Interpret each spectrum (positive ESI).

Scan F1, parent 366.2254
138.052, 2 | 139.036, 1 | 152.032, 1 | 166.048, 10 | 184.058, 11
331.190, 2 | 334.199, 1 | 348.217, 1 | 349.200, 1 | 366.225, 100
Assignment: Tentatively 2-(dodecanoylamino)-5-methoxy-5-oxopentanoic acid, CCCCCCCCCCCC(=O)NC(CCC(=O)OC)C(=O)O or a related isomer (C18H33NO5, [M+Na]+). Class: Carboxylic acids and derivatives. Retention 609 s.
Candidates for C18H33NO5 [M+Na]+, with the chance of each: 2-(dodecanoylamino)-5-methoxy-5-oxopentanoic acid, CCCCCCCCCCCC(=O)NC(CCC(=O)OC)C(=O)O: 62%; something else: 38%
Peaks: 138.052 C5H9NNaO2+; 139.036 C5H8NaO3+; 152.032 C5H7NNaO3+; 166.048 C6H9NNaO3+; 184.058 C6H11NNaO4+; 334.199 C17H29NNaO4+ (loss of CH4O); 366.225 C18H33NNaO5+ precursor

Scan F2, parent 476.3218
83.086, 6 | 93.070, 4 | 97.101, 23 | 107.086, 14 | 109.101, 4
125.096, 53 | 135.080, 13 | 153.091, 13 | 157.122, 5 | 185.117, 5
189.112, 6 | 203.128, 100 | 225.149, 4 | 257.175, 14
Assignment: Best ion formula, uncertain: C24H46NO8+. Retention 641 s.
Peaks: 83.086 C6H11+; 93.070 C7H9+; 97.101 C7H13+; 107.086 C8H11+; 125.096 C8H13O+; 135.080 C9H11O+; 153.091 C9H13O2+; 157.122 C9H17O2+; 185.117 C10H17O3+; 189.112 C9H17O4+; 203.128 C10H19O4+; 257.175 C14H25O4+

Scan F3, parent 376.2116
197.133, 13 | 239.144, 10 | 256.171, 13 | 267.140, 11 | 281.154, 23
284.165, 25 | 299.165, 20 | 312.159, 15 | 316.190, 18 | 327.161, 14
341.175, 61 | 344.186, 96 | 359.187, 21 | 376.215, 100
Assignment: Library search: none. Formula: undetermined. Precursor loses CH4O to 344.186, H2O + NH3 to 341.175, C2H4O2 to 316.190. Retention 544 s.

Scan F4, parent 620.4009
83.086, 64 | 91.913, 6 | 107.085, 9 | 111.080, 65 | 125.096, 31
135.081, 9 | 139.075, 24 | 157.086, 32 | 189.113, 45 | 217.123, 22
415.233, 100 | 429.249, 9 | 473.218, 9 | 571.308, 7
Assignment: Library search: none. Formula candidates: C31H58NO11+ 0.57. If right, neutral C31H54O11, [M+NH4]+. Under C31H58NO11+: main product ions: 429.249 C22H37O8+, 415.233 C21H35O8+, 217.123 C14H17O2+, 189.113 C9H17O4+, 157.086 C8H13O3+, 139.075 C8H11O2+, 135.081 C9H11O+, 125.096 C8H13O+, 111.080 C7H11O+, 107.085 C8H11+, 83.086 C6H11+. Retention 633 s.

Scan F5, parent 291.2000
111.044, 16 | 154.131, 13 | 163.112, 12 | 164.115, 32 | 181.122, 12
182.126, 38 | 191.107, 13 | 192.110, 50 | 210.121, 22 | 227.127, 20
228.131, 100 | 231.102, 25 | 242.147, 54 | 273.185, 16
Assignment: The ion is C14H28NO5+. The selected precursor is its M+1 isotope peak. Retention 550 s.

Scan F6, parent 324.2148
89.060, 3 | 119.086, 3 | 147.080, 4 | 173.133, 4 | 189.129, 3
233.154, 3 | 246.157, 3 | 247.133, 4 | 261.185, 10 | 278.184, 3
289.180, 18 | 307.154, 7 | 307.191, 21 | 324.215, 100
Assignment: The ion is C16H31NNaO4+. Another ion of the same compound would help confirm this. Retention 576 s.

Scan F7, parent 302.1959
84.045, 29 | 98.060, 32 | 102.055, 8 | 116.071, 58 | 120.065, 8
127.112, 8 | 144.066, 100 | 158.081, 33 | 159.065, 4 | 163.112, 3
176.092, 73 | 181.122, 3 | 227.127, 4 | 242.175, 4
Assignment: Likely Glu-C10:0, CCCCCCCCCC(=O)NC(CCC(=O)O)C(=O)O or a close isomer (C15H27NO5, [M+H]+). Retention 548 s.
Peaks: 84.045 C4H6NO+; 98.060 C5H8NO+; 102.055 C4H8NO2+; 116.071 C5H10NO2+; 120.065 C4H10NO3+; 127.112 C8H15O+; 144.066 C6H10NO3+; 158.081 C7H12NO3+; 176.092 C7H14NO4+

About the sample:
Source given for the study: environmental samples
Instrument: Q Exactive
This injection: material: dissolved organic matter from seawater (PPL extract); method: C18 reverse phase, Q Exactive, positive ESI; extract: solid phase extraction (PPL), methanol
Title: Lab ETNP 2017 and 2018
Keywords: DOM, marine metabolomes
